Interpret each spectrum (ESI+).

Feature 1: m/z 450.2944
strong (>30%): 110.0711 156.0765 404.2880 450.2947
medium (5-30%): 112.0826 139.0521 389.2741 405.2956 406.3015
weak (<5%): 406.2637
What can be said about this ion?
Tentative composition C24H40N3O5+. A better scan would help confirm this. tR 253 s.

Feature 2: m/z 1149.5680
strong (>30%): 145.0493 [C6H9O4+] 205.0704 [C8H13O6+] 421.3514 [C23H49O6+] 439.3538 457.3665 [C30H49O3+]
medium (5-30%): 109.0258 127.0386 [C6H7O3+] 133.0484 [C5H9O4+] 422.3556 633.3886
What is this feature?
Tentative composition C55H89O25+. Estimated probability 0.64. tR 254 s.
Structure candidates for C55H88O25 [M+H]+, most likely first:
CC(=O)OC1CC(C)(C)CC2C3=CCC4C5(C)CCC(OC6OC(C(=O)O)C(O)C(OC7OCC(O)C(O)C7OC7OC(CO)C(O)C(O)C7O)C6OC6OC(CO)C(O)C(O)C6O)C(C)(C)C5CCC4(C)C3(C)CC(O)C12CO, p=0.12
CC(=O)OC1CC2(C)C(=CCC3C4(C)CCC(OC5OC(C(=O)O)C(O)C(OC6OCC(O)C(O)C6OC6OC(CO)C(O)C(O)C6O)C5OC5OC(CO)C(O)C(O)C5O)C(C)(C)C4CCC32C)C2CC(C)(C)CC(O)C12CO, p=0.10
CC(=O)OC1C(O)C(C)OC(OC2C(O)C3(CO)C(O)CC4(C)C(=CCC5C6(C)CCC(OC7OC(C(=O)O)C(O)C(OC8OC(CO)C(O)C8O)C7OC7OC(CO)C(O)C(O)C7O)C(C)(C)C6CCC54C)C3CC2(C)C)C1O, p=0.08
COC(=O)C1(C)CCC2(C(=O)OC3OC(CO)C(O)C(O)C3O)CCC3(C)C(=CCC4C5(C)CCC(OC6OC(CO)C(OC7OC(CO)C(O)C(O)C7O)C(OC7OC(CO)C(O)C(O)C7O)C6O)C(C)(C)C5CCC43C)C2C1, p=0.05
none of these, p=0.65

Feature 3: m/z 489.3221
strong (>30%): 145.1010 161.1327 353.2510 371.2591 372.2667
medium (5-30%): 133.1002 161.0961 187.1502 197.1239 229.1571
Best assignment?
Ion formula C29H45O6+; adduct and structure open. A better scan would help confirm this. tR 273 s.

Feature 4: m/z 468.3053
strong (>30%): 110.0715 [C5H8N3+] 156.0769 [C6H10N3O2+] 468.3036 [C24H42N3O6+ (precursor)]
medium (5-30%): 105.0693 [C8H9+] 157.0807 261.0866 420.2847 [C23H38N3O4+] 422.3023 429.1743 466.2943
Identity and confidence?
Tentative composition C24H42N3O6+. A better scan would help confirm this. Estimated probability 0.76. tR 232 s.

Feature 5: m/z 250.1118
strong (>30%): 134.0455 [C5H4N5+] 182.0490 [C6H8N5S+]
medium (5-30%): 140.0280 [C5H6N3S+] 165.0249 183.0497 194.0498 [C7H8N5S+]
weak (<5%): 107.0353 [C4H3N4+] 167.0315 183.0893 184.0450
Identity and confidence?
Tentative composition C11H16N5S+. A better scan would help confirm this. Estimated probability 0.70. tR 267 s.
Structure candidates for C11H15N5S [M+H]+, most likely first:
N-(3-methylbut-2-enyl)-2-methylsulfanyl-7H-purin-6-amine, CSc1nc(NCC=C(C)C)c2[nH]cnc2n1, p=0.26
none of these, p=0.74

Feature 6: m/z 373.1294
strong (>30%): 137.0592 [C8H9O2+] 219.0665
medium (5-30%): 138.0627 191.0696 [C11H11O3+] 203.0682 253.0879 285.1129 295.0938 327.1210 [C19H19O5+] 337.1019
Annotation?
Tentative composition C20H21O7+. A better scan would help confirm this. Estimated probability 0.86. tR 226 s.

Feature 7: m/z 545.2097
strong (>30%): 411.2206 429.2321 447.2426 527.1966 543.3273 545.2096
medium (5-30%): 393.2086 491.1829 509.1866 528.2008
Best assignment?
Formula candidates: C23H37N4O7S2+ (67% of fragment height). Losses from the precursor: H2O to 527.1966, 2 H2O to 509.1866. tR 280 s.

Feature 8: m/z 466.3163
strong (>30%): 139.0505 158.1177 [C8H16NO2+] 303.0472 319.2432 337.2510 [C24H33O+] 355.2631 [C24H35O2+] 412.2839 [C26H38NO3+]
medium (5-30%): 145.1016 [C11H13+] 161.1315 [C12H17+] 199.1484 [C15H19+]
What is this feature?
[M+H]+ of C26H43NO6; a weak lead is glycocholic acid, CC(CCC(=O)NCC(=O)O)C1CCC2C3C(O)CC4CC(O)CCC4(C)C3CC(O)C12C or something close to it. Class: Steroids and steroid derivatives. Estimated probability 0.59. tR 261 s.
Structure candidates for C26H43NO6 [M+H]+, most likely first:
glycohyocholic acid, CC(CCC(=O)NCC(=O)O)C1CCC2C3C(O)C(O)C4CC(O)CCC4(C)C3CCC12C, p=0.15
glycocholic acid, CC(CCC(=O)NCC(=O)O)C1CCC2C3C(O)CC4CC(O)CCC4(C)C3CC(O)C12C, p=0.07
CC(CCC(=O)NCC(=O)O)C1CCC2C3(O)CCC4CC(O)CCC4(C)C3CC(O)C12C, p=0.04
none of these, p=0.74

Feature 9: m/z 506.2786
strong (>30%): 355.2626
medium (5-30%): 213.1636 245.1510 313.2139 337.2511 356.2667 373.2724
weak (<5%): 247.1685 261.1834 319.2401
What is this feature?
Ion formula C24H44NO8S+; adduct and structure open. A better scan would help confirm this. tR 278 s.

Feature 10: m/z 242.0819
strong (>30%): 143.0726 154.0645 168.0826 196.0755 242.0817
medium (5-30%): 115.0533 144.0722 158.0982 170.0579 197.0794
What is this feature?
Losses from the precursor: CH2O2 to 196.0755. By mass alone: 115.0533 C9H7+. tR 250 s.

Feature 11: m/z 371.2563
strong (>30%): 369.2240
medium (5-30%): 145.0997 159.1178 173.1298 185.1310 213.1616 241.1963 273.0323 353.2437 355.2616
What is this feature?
Tentative composition C24H35O3+. A better scan would help confirm this. Much of the strong signal is not assigned to this ion. tR 273 s.

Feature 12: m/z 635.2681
strong (>30%): 287.1400 [C19H17N3+•] 305.1489 [C16H21N2O4+]
medium (5-30%): 148.0743 245.1288 [C14H17N2O2+] 257.1274 [C15H17N2O2+] 288.1415 303.1336 [C16H19N2O4+] 306.1509 321.1472 [C21H21O3+] 633.4094
Annotation?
Ion C33H39N4O9+, likely [M+H]+ of C33H38N4O9; structure open. Estimated probability 0.71. tR 238 s.

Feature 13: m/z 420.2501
strong (>30%): 168.1029 194.1054 [C10H14N2O2+•] 249.1609 295.1655 [C15H23N2O4+] 420.2502 [C22H34N3O5+ (precursor)]
medium (5-30%): 193.0994 235.1451 277.1599 294.1626 374.2443 [C21H32N3O3+]
Which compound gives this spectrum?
Tentative composition C22H34N3O5+. Estimated probability 0.75. tR 224 s.

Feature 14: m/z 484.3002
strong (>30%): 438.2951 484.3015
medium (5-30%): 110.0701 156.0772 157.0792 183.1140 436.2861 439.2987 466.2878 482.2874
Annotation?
Losses from the precursor: H2O to 466.2878, CH2O2 to 438.2951. tR 224 s.

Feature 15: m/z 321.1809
strong (>30%): 108.0816 126.0904 [C7H12NO+] 136.0763 [C8H10NO+] 150.0911 [C9H12NO+] 168.1017 [C9H14NO2+] 178.0876
medium (5-30%): 137.0789 160.0745 [C10H10NO+] 196.0970 [C10H14NO3+] 304.2650
Best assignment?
Ion C17H25N2O4+, likely [M+H]+ of C17H24N2O4; structure open. A better scan would help confirm this. Estimated probability 0.79. tR 237 s.

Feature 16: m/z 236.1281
strong (>30%): 120.0805 [C8H10N+]
medium (5-30%): 84.0448 [C4H6NO+] 92.0569 103.0548 [C8H7+] 120.1048 121.0838 148.0637 149.0031 155.0225 166.0847
What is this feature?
Ion C13H18NO3+, likely [M+H]+ of C13H17NO3; structure open. A better scan would help confirm this. Estimated probability 0.91. tR 230 s.
Structure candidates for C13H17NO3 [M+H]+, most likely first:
Phe-C4:0, CCCC(=O)NC(Cc1ccccc1)C(=O)O, p=0.25
2-(2-methylpropanoylamino)-3-phenylpropanoic acid, CC(C)C(=O)NC(Cc1ccccc1)C(=O)O, p=0.04
none of these, p=0.71

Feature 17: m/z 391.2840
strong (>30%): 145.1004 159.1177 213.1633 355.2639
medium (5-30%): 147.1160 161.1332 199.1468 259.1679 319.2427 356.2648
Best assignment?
Ion formula C24H39O4+; adduct and structure open. tR 281 s.

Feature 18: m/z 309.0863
strong (>30%): 263.0811 [C16H11N2O2+]
medium (5-30%): 205.0749 [C14H9N2+] 206.0828 [C14H10N2+•] 207.0900 217.0771 234.0779 235.0830 264.0850 281.0885
weak (<5%): 309.0865 [C17H13N2O4+ (precursor)]
What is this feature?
Likely Flazin, O=C(O)c1cc2c([nH]c3ccccc32)c(-c2ccc(CO)o2)n1 (C17H12N2O4, [M+H]+). Class: Harmala alkaloids. Estimated probability 0.81. tR 243 s.
Structure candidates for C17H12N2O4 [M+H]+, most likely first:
Flazin, O=C(O)c1cc2c([nH]c3ccccc32)c(-c2ccc(CO)o2)n1, p=0.81
none of these, p=0.19

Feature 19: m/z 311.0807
strong (>30%): 108.0440 [C6H6NO+] 156.0764 [C6H10N3O2+ (*Nc1cc(OC)nc(OC)n1)]
medium (5-30%): 92.0490 [C6H6N+ (*c1ccc(N)cc1)] 154.0617 [C8H10O3+•] 156.0113 [C6H6NO2S+ (*S(=O)(=O)c1ccc(N)cc1)] 157.0791 173.0582 [C9H7N3O+•] 230.0795 245.1017 [C12H13N4O2+] 311.0806 [C12H15N4O4S+ (precursor)]
Identity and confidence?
Likely Sulfadimethoxine, COc1cc(NS(=O)(=O)c2ccc(N)cc2)nc(OC)n1 (C12H14N4O4S, [M+H]+). Class: Benzene and substituted derivatives. Estimated probability 0.78. tR 231 s.
Structure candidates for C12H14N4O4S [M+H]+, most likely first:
Sulfadimethoxine, COc1cc(NS(=O)(=O)c2ccc(N)cc2)nc(OC)n1, p=0.78
sulphamoprine, COc1cc(OC)nc(NS(=O)(=O)c2ccc(N)cc2)n1, p=0.09
Sulfadoxine, COc1ncnc(NS(=O)(=O)c2ccc(N)cc2)c1OC, p=0.05
none of these, p=0.08

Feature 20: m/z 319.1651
strong (>30%): 134.0589 [C8H8NO+] 148.0754 [C9H10NO+] 166.0852 [C9H12NO2+] 194.0813 [C10H12NO3+]
medium (5-30%): 106.0651 [C7H8N+] 132.0813 [C9H10N+] 136.0730 149.0793 167.0887 176.0700 [C10H10NO2+]
Annotation?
Ion C17H23N2O4+, likely [M+H]+ of C17H22N2O4; structure open. Estimated probability 0.87. tR 227 s.

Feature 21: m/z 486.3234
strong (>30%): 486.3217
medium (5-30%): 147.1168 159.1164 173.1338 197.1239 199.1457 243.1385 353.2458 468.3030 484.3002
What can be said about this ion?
Tentative composition C29H44NO5+. A better scan would help confirm this. tR 263 s.

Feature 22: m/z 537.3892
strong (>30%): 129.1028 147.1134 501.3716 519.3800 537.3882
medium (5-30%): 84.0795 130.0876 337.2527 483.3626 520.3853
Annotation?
Ion formula C30H53N2O6+; adduct and structure open. A better scan would help confirm this. tR 232 s.

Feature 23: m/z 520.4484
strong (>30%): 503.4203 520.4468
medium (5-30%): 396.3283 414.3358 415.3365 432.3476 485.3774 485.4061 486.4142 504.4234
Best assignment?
Tentative composition C31H58N3O3+. A better scan would help confirm this. tR 265 s.

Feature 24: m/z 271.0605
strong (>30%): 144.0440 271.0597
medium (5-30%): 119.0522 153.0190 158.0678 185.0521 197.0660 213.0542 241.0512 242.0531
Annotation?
Ion formula C15H11O5+; adduct and structure open. A better scan would help confirm this. tR 269 s.

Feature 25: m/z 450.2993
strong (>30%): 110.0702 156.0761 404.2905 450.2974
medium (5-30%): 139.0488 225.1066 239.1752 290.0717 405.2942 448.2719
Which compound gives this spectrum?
By mass alone: 156.0761 C6H10N3O2+. tR 251 s.

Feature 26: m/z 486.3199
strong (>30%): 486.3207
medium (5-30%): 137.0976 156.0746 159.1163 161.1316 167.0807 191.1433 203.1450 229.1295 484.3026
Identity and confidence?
Tentative composition C29H44NO5+. A better scan would help confirm this. tR 239 s.

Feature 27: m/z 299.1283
strong (>30%): 107.0485 [C7H7O+] 133.0638 [C9H9O+] 145.0643 [C10H9O+]
medium (5-30%): 105.0705 [C8H9+] 134.0665 146.0701 217.1064 245.0960 [C18H13O+] 248.0859 263.1091
What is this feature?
Ion formula C18H19O4+; adduct and structure open. A better scan would help confirm this. Estimated probability 0.97. tR 266 s.
Structure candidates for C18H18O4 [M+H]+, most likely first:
Enterolactone, O=C1OCC(Cc2cccc(O)c2)C1Cc1cccc(O)c1, p=0.23
3,4-bis[(4-hydroxyphenyl)methyl]oxolan-2-one, O=C1OCC(Cc2ccc(O)cc2)C1Cc1ccc(O)cc1, p=0.05
none of these, p=0.72

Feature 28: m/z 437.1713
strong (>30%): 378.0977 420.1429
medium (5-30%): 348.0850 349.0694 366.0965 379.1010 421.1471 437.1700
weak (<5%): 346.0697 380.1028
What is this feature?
Formula candidates: C24H25N2O6+ (55% of fragment height). If C24H25N2O6+: fragments: 420.1429 C24H22NO6+, 378.0977 C21H16NO6+, 366.0965 C20H16NO6+, 349.0694 C20H13O6+, 348.0850 C20H14NO5+. Losses from the precursor: NH3 to 420.1429, C3H9N to 378.0977. tR 225 s.

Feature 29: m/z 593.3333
strong (>30%): 343.1651 [C19H23N2O4+] 344.1721 [C19H24N2O4+•]
medium (5-30%): 345.1757 468.2475 [C26H34N3O5+] 469.2549 [C26H35N3O5+•] 591.3174 593.3318 [C33H45N4O6+ (precursor)]
weak (<5%): 466.2342 470.2620 [C26H36N3O5+]
What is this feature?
Ion C33H45N4O6+, likely [M+H]+ of C33H44N4O6; structure open. Class: Tetrapyrroles and derivatives. Estimated probability 0.73. tR 248 s.
Structure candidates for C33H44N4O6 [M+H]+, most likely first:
CCC1=C(C)C(Cc2[nH]c(C=C3N=C(CC4NC(=O)C(C)C4CC)C(C)=C3CCC(=O)O)c(CCC(=O)O)c2C)NC1=O (in silico), p=0.16
none of these, p=0.84

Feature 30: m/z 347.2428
strong (>30%): 107.0868 109.1014 [C8H13+] 121.1030 275.1999 [C18H27O2+] 293.2133
medium (5-30%): 133.1006 [C10H13+] 145.1044 147.1205 149.0959 [C10H13O+] 265.2172
Which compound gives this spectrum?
Tentative composition C18H35O6+. A better scan would help confirm this. Estimated probability 0.88. tR 274 s.
Structure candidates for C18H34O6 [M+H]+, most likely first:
Phloionic acid, O=C(O)CCCCCCCC(O)C(O)CCCCCCCC(=O)O, p=0.33
CCCCCC(O)C(O)C1OC1C(O)CCCCCCCC(=O)O, p=0.05
none of these, p=0.62

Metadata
Organism or sample type: Mus musculus
Instrument: impact
Sample: health: healthy; method: C18 RP-UHPLC, Bruker Maxis Impact, positive ESI; extract: methanol-water (1:1); material: caecum tissue
Data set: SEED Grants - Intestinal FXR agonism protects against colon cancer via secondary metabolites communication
Keywords: SEED Grants, Mouse, GNPS, Metabolomics
